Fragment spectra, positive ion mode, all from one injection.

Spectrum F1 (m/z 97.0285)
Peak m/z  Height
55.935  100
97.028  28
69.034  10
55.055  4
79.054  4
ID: Tentative composition C5H5O2+. Some main peaks are unassigned, so the spectrum may be mixed. Observed at 418 s.

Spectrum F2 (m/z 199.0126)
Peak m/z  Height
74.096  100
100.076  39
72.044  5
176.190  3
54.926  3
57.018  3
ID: Formula: undetermined. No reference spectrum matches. Observed at 421 s.

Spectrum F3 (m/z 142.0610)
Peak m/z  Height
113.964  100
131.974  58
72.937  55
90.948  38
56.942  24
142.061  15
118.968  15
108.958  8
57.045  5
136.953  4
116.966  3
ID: Likely inorganic or metal-containing ion. (p = 0.80). Observed at 420 s.

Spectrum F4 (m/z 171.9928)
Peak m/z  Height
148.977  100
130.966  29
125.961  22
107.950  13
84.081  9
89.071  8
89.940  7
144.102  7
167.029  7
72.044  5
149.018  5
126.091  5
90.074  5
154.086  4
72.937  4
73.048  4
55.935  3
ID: Likely inorganic or metal-containing ion. (p = 0.80). Observed at 422 s.

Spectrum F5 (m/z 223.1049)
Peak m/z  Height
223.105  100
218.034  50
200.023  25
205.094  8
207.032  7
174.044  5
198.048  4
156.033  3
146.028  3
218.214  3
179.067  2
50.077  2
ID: Tentative composition C9H16N2NaO3+. This scan alone may not settle the call. Observed at 425 s.

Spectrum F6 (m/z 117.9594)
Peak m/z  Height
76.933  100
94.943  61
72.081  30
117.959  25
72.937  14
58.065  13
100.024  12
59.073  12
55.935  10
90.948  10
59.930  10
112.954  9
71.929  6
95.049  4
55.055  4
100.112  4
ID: Likely inorganic or metal-containing ion. (p = 0.80). Observed at 415 s.

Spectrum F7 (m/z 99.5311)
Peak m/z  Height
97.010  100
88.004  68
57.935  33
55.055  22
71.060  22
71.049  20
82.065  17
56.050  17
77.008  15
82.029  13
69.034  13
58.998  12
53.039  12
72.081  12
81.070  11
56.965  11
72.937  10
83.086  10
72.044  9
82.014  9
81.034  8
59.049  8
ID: Formula: undetermined. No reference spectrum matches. Observed at 416 s.

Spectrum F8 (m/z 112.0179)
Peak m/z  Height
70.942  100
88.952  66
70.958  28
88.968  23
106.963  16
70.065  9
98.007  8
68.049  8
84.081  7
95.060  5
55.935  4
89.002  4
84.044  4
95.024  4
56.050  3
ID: Likely inorganic or metal-containing ion. (p = 0.80). Observed at 418 s.

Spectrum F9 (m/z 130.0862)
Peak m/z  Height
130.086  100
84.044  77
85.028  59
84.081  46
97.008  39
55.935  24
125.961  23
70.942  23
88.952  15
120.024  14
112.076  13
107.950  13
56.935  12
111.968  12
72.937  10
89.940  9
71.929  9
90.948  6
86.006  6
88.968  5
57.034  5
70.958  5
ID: The ion is C6H12NO2+. Observed at 425 s.

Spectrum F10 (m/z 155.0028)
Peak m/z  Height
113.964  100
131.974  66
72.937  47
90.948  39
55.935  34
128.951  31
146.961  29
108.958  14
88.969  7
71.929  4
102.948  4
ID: Likely inorganic or metal-containing ion. (p = 0.80). Observed at 420 s.

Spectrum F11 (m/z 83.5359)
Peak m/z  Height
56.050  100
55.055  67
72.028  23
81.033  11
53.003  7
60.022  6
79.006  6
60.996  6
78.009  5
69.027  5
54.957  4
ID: Formula: undetermined. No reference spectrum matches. Observed at 422 s.

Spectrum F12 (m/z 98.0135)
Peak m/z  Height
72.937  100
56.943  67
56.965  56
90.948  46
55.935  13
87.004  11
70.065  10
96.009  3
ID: Likely inorganic or metal-containing ion. (p = 0.80). Observed at 416 s.

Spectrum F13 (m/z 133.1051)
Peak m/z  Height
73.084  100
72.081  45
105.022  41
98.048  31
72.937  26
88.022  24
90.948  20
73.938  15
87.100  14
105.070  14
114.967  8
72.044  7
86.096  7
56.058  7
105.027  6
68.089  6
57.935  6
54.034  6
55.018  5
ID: The ion is C6H14NO2+. What was isolated is the M+1 isotope of that ion. Observed at 422 s.

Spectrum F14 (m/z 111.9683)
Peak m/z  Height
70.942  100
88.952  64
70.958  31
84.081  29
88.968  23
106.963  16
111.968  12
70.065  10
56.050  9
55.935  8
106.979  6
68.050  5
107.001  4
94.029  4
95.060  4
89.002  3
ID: Likely inorganic or metal-containing ion. (p = 0.80). Observed at 414 s.

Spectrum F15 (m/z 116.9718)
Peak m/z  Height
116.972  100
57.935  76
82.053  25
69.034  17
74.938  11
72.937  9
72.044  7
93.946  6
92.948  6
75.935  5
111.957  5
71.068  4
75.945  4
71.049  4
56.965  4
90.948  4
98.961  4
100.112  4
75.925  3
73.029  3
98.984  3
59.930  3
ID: Likely inorganic or metal-containing ion. (p = 0.80). Observed at 421 s.

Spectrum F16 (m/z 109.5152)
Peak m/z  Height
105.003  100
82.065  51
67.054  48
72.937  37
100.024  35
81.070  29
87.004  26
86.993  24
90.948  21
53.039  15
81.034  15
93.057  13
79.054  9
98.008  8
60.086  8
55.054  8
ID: Formula: undetermined. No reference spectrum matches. Observed at 417 s.

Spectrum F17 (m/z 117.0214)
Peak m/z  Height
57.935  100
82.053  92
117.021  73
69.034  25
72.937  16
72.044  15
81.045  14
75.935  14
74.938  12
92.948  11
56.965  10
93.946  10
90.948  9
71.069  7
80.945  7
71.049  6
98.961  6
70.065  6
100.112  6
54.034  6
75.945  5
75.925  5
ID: Tentative composition C4H6ClN2+. Observed at 422 s.

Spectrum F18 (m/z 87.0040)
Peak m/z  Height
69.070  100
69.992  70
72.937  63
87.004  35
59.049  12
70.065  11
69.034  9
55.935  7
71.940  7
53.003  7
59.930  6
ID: Formula: undetermined. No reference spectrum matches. Observed at 419 s.

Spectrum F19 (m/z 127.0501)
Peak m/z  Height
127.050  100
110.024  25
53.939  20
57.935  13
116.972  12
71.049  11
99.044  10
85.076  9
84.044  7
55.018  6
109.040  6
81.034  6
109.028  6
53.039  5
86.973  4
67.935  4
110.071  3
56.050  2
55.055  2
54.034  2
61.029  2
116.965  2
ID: Likely formula C5H6N2O2 ([M+H]+, ion C5H7N2O2+). Observed at 419 s.

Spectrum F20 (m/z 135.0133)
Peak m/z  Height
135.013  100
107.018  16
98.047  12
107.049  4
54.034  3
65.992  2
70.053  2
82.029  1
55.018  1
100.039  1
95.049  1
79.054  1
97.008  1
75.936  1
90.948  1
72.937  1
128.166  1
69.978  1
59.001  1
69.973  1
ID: Losses from the precursor: CO to 107.018. Fragments with one fitting formula: 55.018 C3H3O+. Formula: undetermined. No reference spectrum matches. Observed at 417 s.

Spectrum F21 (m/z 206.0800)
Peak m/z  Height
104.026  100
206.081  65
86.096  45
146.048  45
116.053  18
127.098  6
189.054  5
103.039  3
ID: Tentative composition C6H13ClN5O+. (p = 0.57). Observed at 425 s.
Fragment ions: 104.026 C4H7ClN+ | 127.098 C5H11N4+ (CH2ClNO lost) | 146.048 C5H9ClN3+ (CH4N2O lost) | 189.054 C6H10ClN4O+ (NH3 lost) | 206.081 C6H13ClN5O+ precursor

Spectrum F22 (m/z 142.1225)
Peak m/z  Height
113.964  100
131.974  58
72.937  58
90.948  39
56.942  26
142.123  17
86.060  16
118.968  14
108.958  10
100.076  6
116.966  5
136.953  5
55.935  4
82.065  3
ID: The ion is C8H16NO+. This scan alone may not settle the call. Some main peaks are unassigned, so the spectrum may be mixed. Observed at 424 s.

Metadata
Sample origin: Homo sapiens
Sample: material: serum (reference material SRM 971); method: LC-MS/MS positive, data-dependent MS2 setting IE1
Dataset: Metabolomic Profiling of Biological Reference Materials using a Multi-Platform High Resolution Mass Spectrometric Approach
Keywords: Metabolomics, Biofluid
Repository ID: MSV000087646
